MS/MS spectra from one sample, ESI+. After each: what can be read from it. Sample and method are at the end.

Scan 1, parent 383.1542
strong, above 50% of base peak: [97.028 [C5H5O2+], 143.070 [C7H11O3+]]
medium, 15-50%: [85.028 [C4H5O2+], 127.039 [C6H7O3+], 185.080 [C9H13O4+], 203.091 [C9H15O5+]]
weak, below 15%: [113.059 [C6H9O2+], 127.075 [C7H11O2+], 145.050 [C6H9O4+], 145.133]
Likely formula C15H26O11 ([M+H]+, ion C15H27O11+). Retention time: 0.4 min.

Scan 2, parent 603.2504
strong, above 50% of base peak: [143.071 [C7H11O3+], 203.091 [C9H15O5+]]
medium, 15-50%: [97.029 [C5H5O2+], 185.081 [C9H13O4+]]
weak, below 15%: [85.029 [C4H5O2+], 127.038 [C6H7O3+], 127.076 [C7H11O2+], 145.050 [C6H9O4+], 173.082 [C8H13O4+], 221.102 [C9H17O6+]]
Best ion formula, uncertain: C24H43O17+. Retention time: 0.5 min.

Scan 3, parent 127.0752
strong, above 50% of base peak: [79.054 [C6H7+ (loss of CH4O2)], 81.070 [C6H9+ (loss of CH2O2)]]
weak, below 15%: [77.040 [C6H5+ (loss of CH6O2)], 80.057, 82.073, 105.043, 127.075 [C7H11O2+ precursor]]
Likely formula C7H10O2 ([M+H]+, ion C7H11O2+). Retention time: 0.6 min.

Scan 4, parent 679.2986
strong, above 50% of base peak: [143.070 [C7H11O3+]]
medium, 15-50%: [97.028 [C5H5O2+], 113.058 [C6H9O2+], 155.068, 185.079 [C9H13O4+], 203.091 [C9H15O5+]]
weak, below 15%: [85.028 [C4H5O2+], 127.039 [C6H7O3+], 167.070 [C9H11O3+], 221.103 [C9H17O6+]]
Likely formula C27H50O19 ([M+H]+, ion C27H51O19+). Retention time: 0.9 min.

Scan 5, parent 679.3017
strong, above 50% of base peak: [143.070 [C7H11O3+]]
medium, 15-50%: [85.028 [C4H5O2+], 161.079 [C7H13O4+], 185.079 [C9H13O4+], 203.090 [C9H15O5+]]
weak, below 15%: [119.069 [C5H11O3+], 144.072, 167.067, 243.120 [C12H19O5+], 261.129 [C19H17O+]]
Best ion formula, uncertain: C27H51O19+. Retention time: 2.0 min.

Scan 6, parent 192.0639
strong, above 50% of base peak: [128.048 [C9H6N+ (loss of CH2O2 + H2O)], 146.058 [C9H8NO+ (loss of CH2O2)]]
medium, 15-50%: [132.044 [C8H6NO+ from *C1C(O)=Nc2ccccc21], 147.090]
weak, below 15%: [107.048 [C7H7O+ (loss of C3H3NO2)], 129.048, 133.075, 135.041, 147.061, 148.097]
Likely (2-oxo-2,3-dihydro-1H-indol-3-yl)acetic acid, O=C(O)CC1C(O)=Nc2ccccc21 (C10H9NO3, [M+H]+). Likely class: Indoles and derivatives. Retention time: 3.0 min.
Chance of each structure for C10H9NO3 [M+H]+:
(2-oxo-2,3-dihydro-1H-indol-3-yl)acetic acid, O=C(O)CC1C(O)=Nc2ccccc21 (0.85)
other (0.15)

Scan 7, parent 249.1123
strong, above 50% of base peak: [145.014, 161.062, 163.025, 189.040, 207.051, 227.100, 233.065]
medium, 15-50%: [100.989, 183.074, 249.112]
Ion formula C14H17O4+; adduct and structure open. A better scan would help confirm this. Much of the strong signal is not assigned to this ion. Retention time: 3.7 min.

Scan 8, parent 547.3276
strong, above 50% of base peak: [299.175]
medium, 15-50%: [300.180, 301.190 [C18H25N2O2+], 424.260]
weak, below 15%: [133.085, 422.245, 423.250 [C27H35O4+], 425.262, 426.274, 547.332 [C32H43N4O4+ precursor]]
Likely formula C32H42N4O4 ([M+H]+, ion C32H43N4O4+). Likely class: Tetrapyrroles and derivatives. Retention time: 4.8 min.

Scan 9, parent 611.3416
strong, above 50% of base peak: [180.102 [C10H14NO2+]]
medium, 15-50%: [303.170]
weak, below 15%: [133.086, 166.089, 177.111, 181.105, 609.343]
Likely formula C33H46N4O7 ([M+H]+, ion C33H47N4O7+). Likely class: Tetrapyrroles and derivatives. Retention time: 4.8 min.

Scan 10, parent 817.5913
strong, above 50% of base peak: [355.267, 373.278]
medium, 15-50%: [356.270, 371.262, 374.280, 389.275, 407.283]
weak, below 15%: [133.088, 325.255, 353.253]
Best ion formula, uncertain: C48H81O10+. Much of the strong signal is not assigned to this ion. Retention time: 4.9 min.

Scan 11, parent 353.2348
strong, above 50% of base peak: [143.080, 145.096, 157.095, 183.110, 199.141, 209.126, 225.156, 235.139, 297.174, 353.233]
Best ion formula, uncertain: C20H33O5+. A better scan would help confirm this. Much of the strong signal is not assigned to this ion. Retention time: 5.1 min.

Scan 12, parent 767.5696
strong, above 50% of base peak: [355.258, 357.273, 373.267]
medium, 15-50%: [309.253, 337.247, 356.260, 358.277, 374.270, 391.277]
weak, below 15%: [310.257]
Best ion formula, uncertain: C48H77O7+. The selected precursor is its M+2 isotope peak. Retention time: 5.7 min.

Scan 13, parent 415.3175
strong, above 50% of base peak: [397.307 [C27H41O2+ (loss of H2O)]]
medium, 15-50%: [133.099 [C10H13+], 145.100 [C11H13+], 147.116 [C11H15+], 159.116 [C12H15+], 161.131 [C12H17+], 171.115 [C13H15+], 213.162 [C16H21+], 227.178 [C17H23+], 398.310]
Likely trihydroxycholestanoic acid, CC(CCCC(C)C1CCC2C3C(O)CC4CC(O)CCC4(C)C3CC(O)C12C)C(=O)O or a close isomer (C27H46O5, [M+H-2H2O]+). Likely class: Steroids and steroid derivatives. Retention time: 6.0 min.
Chance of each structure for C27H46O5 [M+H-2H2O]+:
trihydroxycholestanoic acid, CC(CCCC(C)C1CCC2C3C(O)CC4CC(O)CCC4(C)C3CC(O)C12C)C(=O)O (0.11)
CC(CCCC(C)C1CC(O)C2C3C(O)CC4CC(O)CCC4(C)C3CCC12C)C(=O)O (0.06)
CCC1C(O)C2C(CC(O)C3(C)C(C(C)CC(C)C(=O)O)CCC23)C2(C)CCC(O)CC12 (0.04)
other (0.79)

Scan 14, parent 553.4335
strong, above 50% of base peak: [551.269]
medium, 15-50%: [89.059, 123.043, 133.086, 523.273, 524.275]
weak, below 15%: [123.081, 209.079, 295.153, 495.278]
Best ion formula, uncertain: C29H61O9+. A better scan would help confirm this. Retention time: 7.3 min.

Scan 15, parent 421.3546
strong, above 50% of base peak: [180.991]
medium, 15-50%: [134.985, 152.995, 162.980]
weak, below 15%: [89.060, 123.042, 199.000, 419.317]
Best ion formula, uncertain: C23H49O6+. Much of the strong signal is not assigned to this ion. Retention time: 7.3 min.

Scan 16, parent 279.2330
strong, above 50% of base peak: [81.070 [C6H9+], 95.085 [C7H11+], 109.102 [C8H13+]]
medium, 15-50%: [67.054 [C5H7+], 93.069 [C7H9+], 107.085 [C8H11+], 121.101 [C9H13+], 123.082, 123.116 [C9H15+], 159.116]
Probably FA 18:3, C18H30O2, as [M+H]+. Retention time: 7.5 min.

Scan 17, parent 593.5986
strong, above 50% of base peak: [310.311 [C20H40NO+]]
medium, 15-50%: [309.326 [C20H41N2+], 311.315, 327.338 [C20H43N2O+]]
weak, below 15%: [97.065 [C6H9O+], 99.045 [C5H7O2+], 123.080, 124.086, 328.341, 593.597 [C38H77N2O2+ precursor]]
Best ion formula, uncertain: C38H77N2O2+. Retention time: 10.9 min.
Chance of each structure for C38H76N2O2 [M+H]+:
CCCCCCCCCCCCCCCCCC(=O)NCCNC(=O)CCCCCCCCCCCCCCCCC (0.44)
CC(C)CCCCCCCCCCCCCCC(=O)NCCNC(=O)CCCCCCCCCCCCCCC(C)C (0.05)
other (0.51)

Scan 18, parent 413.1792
strong, above 50% of base peak: [209.080, 223.095]
medium, 15-50%: [123.042, 179.068, 183.064, 237.110, 255.121, 267.121 [C12H20NaO5+], 281.139 [C15H21O5+], 411.200]
Best ion formula, uncertain: C18H30NaO9+. A better scan would help confirm this. Retention time: 13.2 min.

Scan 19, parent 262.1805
strong, above 50% of base peak: [262.180 [C16H24NO2+ precursor]]
medium, 15-50%: [161.096 [C11H13O+]]
weak, below 15%: [122.060 [C7H8NO+], 123.080, 149.059 [C9H9O2+], 164.107 [C10H14NO+ (loss of C6H10O)], 179.108 [C11H15O2+ (loss of C5H9N)], 189.089 [C12H13O2+ (loss of C4H11N)], 206.121, 245.154 [C16H21O2+ (loss of NH3)]]
Best ion formula, uncertain: C16H24NO2+. Retention time: 13.2 min.

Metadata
Organism: Homo sapiens
MS platform: maXis
Preparation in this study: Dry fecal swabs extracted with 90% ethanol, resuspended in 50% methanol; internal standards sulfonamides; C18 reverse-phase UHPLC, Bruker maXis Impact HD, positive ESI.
Run details: extract: 90% ethanol, resuspended in 50% methanol; material: feces (swab extract); method: C18 RP-UHPLC, positive ESI, Bruker maXis Impact HD
Data set: feeding study
Keywords: human, fecal, swab wash test
Accession: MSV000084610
